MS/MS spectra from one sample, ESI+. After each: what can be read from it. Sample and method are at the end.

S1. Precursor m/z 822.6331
124.9997=1
146.9818=6
184.0731=100 C5H15NO4P+
617.5854=7 C41H77O3+
639.5678=5
763.5597=24
822.6359=11 C48H89NO7P+ precursor
What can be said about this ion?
Probably PC O-40:5, C48H88NO7P, as [M+H]+. A better scan would help confirm this. Estimated probability 0.78. Retention time: 61.1 min.

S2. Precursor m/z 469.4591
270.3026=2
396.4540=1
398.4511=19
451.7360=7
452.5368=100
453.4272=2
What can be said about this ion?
Tentative composition C30H61O3+. A better scan would help confirm this. Retention time: 61.4 min.

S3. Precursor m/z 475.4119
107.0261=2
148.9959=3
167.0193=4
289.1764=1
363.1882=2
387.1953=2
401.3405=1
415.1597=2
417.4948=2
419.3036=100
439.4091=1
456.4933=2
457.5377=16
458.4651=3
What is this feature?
Tentative composition C31H55O3+. A better scan would help confirm this. Some main peaks are unassigned, so the spectrum may be mixed. Retention time: 62.3 min.

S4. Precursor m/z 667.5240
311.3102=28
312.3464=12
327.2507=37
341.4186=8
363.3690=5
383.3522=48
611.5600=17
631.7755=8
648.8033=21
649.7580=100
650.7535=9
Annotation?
The ion is C41H72NaO5+. A better scan would help confirm this. Retention time: 61.9 min.

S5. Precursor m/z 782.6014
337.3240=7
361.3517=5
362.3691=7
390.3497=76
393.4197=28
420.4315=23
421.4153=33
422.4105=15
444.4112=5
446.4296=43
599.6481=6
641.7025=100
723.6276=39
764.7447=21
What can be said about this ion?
Tentative composition C45H85NO7P+. Some main peaks are unassigned, so the spectrum may be mixed. Retention time: 61.4 min.

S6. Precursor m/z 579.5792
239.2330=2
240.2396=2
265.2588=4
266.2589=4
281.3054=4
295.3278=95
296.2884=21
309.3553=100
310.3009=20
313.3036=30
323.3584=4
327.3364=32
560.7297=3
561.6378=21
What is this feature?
The ion is C37H75N2O2+. A better scan would help confirm this. Some main peaks are unassigned, so the spectrum may be mixed. Retention time: 61.2 min.

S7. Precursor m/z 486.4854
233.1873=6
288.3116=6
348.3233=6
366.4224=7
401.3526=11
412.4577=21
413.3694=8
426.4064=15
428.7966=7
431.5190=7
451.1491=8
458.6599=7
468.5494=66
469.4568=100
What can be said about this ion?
Tentative composition C30H64NO3+. Retention time: 61.3 min.

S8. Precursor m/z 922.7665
93.0695=31 C7H9+
95.0852=81 C7H11+
109.1009=55 C8H13+
121.1010=53 C9H13+
123.1166=28 C9H15+
147.1167=34 C11H15+
161.1324=27 C12H17+
165.1273=28 C11H17O+
259.2053=27 C18H27O+
277.2158=100 C18H29O2+
295.2264=45 C18H31O3+
313.2732=67 C19H37O3+
575.5031=40 C37H67O4+
593.5134=34 C37H69O5+
What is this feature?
Tentative composition C55H104NO9+. Retention time: 61.4 min.

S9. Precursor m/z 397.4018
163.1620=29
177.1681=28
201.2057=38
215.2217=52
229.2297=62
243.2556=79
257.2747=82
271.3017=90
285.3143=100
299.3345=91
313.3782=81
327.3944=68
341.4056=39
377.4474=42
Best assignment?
Tentative composition C26H53O2+. Some main peaks are unassigned, so the spectrum may be mixed. Retention time: 61.3 min.

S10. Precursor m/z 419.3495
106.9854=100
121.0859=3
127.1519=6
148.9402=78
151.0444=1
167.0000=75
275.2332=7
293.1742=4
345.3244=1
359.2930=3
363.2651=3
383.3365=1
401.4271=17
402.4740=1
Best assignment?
The ion is C27H47O3+. A better scan would help confirm this. Some main peaks are unassigned, so the spectrum may be mixed. Retention time: 62.4 min.

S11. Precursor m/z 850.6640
104.1068=1
124.9997=3
184.0730=100 C5H15NO4P+
185.0768=3
850.6721=36 C50H93NO7P+ precursor
What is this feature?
Ion C50H93NO7P+, likely [M+H]+ of C50H92NO7P; structure open. Estimated probability 0.79. Retention time: 61.6 min.

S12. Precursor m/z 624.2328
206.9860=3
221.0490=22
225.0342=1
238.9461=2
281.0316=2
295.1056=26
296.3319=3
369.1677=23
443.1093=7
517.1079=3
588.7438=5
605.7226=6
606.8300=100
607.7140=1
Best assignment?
Reads as siloxane background ion. A better scan would help confirm this. Estimated probability 0.93. Retention time: 62.0 min.

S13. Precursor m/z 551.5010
95.0853=31 C7H11+
97.1009=11 C7H13+
109.1010=23 C8H13+
111.1167=4 C8H15+
123.1167=15 C9H15+
125.1325=2 C9H17+
137.1325=8 C10H17+
151.1481=3 C11H19+
165.1639=2 C12H21+
221.2264=4 C16H29+
239.2369=25 C16H31O+
439.2032=6
495.2656=11
551.5027=100 C35H67O4+ precursor
Which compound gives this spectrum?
The ion is C35H67O4+. Class: Glycerolipids. Estimated probability 1.00. Retention time: 61.1 min.

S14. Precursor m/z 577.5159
135.0287=9
137.0612=8
149.0572=8
151.0859=7
165.0988=7
221.1909=6
239.2050=49
247.2348=25
265.2522=100 C18H33O+
313.3169=33
321.3143=22 C22H41O+
503.5387=10
505.5572=7
559.6261=10
Best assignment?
Tentative composition C37H69O4+. Estimated probability 0.86. Retention time: 61.3 min.

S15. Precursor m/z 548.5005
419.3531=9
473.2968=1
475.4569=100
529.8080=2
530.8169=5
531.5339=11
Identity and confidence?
The ion is C35H66NO3+. A better scan would help confirm this. Some main peaks are unassigned, so the spectrum may be mixed. Retention time: 62.2 min.

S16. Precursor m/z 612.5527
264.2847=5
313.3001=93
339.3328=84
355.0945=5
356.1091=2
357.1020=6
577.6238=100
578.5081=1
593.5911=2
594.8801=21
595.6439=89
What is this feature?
Tentative composition C37H74NO5+. A better scan would help confirm this. Some main peaks are unassigned, so the spectrum may be mixed. Retention time: 61.3 min.

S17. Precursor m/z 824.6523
184.0286=100 C8H9O3P+•
538.5980=2
641.6805=2
643.7419=3
644.8030=4
661.7697=1
662.7872=1
682.7333=2
683.7053=8
764.7298=18
765.7067=23
780.6636=5 C47H91NO5P+ (CO2 lost)
781.7028=6
806.8568=1
Which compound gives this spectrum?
Tentative composition C48H91NO7P+. A better scan would help confirm this. Estimated probability 0.60. Retention time: 61.7 min.

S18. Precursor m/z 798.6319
124.9998=1
146.9819=7
164.0084=3
184.0732=100 C5H15NO4P+
592.5742=7
593.5776=4
614.5557=4
615.5601=2
656.5656=2
657.5759=2
737.5460=2
738.5489=24
739.5518=16
798.6295=7 C46H89NO7P+ precursor
Annotation?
Tentatively the lipid PC O-38:3 (C46H88NO7P, [M+H]+). A better scan would help confirm this. Estimated probability 0.65. Retention time: 61.5 min.

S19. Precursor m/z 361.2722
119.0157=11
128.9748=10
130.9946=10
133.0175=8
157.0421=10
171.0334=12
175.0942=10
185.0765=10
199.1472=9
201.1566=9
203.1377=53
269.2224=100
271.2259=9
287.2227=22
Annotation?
Tentative composition C23H37O3+. Some main peaks are unassigned, so the spectrum may be mixed. Retention time: 61.5 min.

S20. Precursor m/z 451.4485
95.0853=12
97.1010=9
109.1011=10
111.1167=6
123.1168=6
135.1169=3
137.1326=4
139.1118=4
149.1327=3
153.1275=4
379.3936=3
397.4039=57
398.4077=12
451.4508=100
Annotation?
Candidate ion formulas, none certain: C30H59O2+ (score 0.89, explains 93%). If C30H59O2+: fragment formulas: 397.4039 C26H53O2+, 379.3936 C26H51O+, 153.1275 C10H17O+, 149.1327 C11H17+, 139.1118 C9H15O+, 137.1326 C10H17+, 135.1169 C10H15+, 123.1168 C9H15+, 111.1167 C8H15+, 109.1011 C8H13+, 97.1010 C7H13+, 95.0853 C7H11+. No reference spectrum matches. Retention time: 61.3 min.

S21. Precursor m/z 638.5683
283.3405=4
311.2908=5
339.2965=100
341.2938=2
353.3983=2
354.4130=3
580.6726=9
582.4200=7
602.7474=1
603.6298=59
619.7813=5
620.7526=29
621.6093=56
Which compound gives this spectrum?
Tentative composition C39H76NO5+. Some main peaks are unassigned, so the spectrum may be mixed. Retention time: 61.6 min.

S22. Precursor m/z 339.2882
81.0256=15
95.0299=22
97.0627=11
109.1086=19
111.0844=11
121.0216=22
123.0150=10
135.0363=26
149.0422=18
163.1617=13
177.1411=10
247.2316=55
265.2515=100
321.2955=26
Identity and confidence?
Tentative composition C21H39O3+. Some main peaks are unassigned, so the spectrum may be mixed. Retention time: 61.5 min.

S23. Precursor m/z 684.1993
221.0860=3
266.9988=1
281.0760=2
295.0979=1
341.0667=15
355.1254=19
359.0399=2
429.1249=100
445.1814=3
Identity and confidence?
Reads as siloxane background ion. A better scan would help confirm this. Estimated probability 0.93. Retention time: 61.3 min.

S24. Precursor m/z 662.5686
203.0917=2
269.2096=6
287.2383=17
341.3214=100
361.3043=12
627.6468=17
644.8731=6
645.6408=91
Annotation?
Tentative composition C41H76NO5+. This ion alone may not settle the call. Some main peaks are unassigned, so the spectrum may be mixed. Retention time: 61.8 min.

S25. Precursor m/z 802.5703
120.9660=14
145.9978=3
164.0083=21 C2H8NNaO4P+
184.0731=100
185.0768=11
186.0776=3
335.3305=8 C23H43O+
463.2218=12 C23H37NaO6P+
473.3000=3
639.5710=4
661.5521=23 C43H74NaO3+
679.5635=3
759.5289=24 C43H77NaO7P+ (C2H5N lost)
802.5644=3 C45H82NNaO7P+ precursor
What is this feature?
Tentative composition C45H82NNaO7P+. This ion alone may not settle the call. Estimated probability 0.58. Retention time: 61.2 min.

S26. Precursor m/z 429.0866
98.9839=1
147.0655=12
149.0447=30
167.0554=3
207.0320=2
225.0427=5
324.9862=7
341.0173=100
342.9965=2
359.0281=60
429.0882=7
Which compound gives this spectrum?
Reads as siloxane background ion. Estimated probability 0.95. Retention time: 61.5 min.

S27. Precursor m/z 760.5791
184.0013=100 C3H7NO6P+
463.2599=6
464.3203=2
496.4113=1
504.4725=1
591.6191=2
618.7202=2
619.6329=7
639.7222=2
640.6598=1
661.6246=14
662.6428=11
741.7233=2
742.7330=2
Best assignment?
Tentatively the lipid PC 34:1 (C42H82NO8P, [M+H]+). A better scan would help confirm this. Estimated probability 0.57. Retention time: 61.2 min.

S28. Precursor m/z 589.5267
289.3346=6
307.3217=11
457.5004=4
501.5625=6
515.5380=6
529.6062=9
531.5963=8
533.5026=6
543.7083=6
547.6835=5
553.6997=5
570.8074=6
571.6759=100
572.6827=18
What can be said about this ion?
Reads as inorganic or metal-containing ion. Estimated probability 0.65. Retention time: 62.4 min.

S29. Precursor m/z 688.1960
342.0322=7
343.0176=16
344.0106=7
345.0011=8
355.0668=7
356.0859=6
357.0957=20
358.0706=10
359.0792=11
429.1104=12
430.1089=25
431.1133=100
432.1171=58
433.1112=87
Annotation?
Candidate ion formulas, none certain: C34H35NNaO13+ (score 0.18, explains 100%). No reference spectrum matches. Retention time: 61.3 min.

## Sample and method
Source: Homo sapiens
MS platform: LTQ Orbitrap Velos
Study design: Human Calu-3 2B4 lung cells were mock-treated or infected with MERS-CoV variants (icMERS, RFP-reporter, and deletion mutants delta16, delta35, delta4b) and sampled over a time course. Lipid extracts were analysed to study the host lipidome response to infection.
Sample: treatment: icMERS-CoV infection; method: lipidomics, positive mode; time: 18 hours; material: Calu-3 2B4 cells
Title: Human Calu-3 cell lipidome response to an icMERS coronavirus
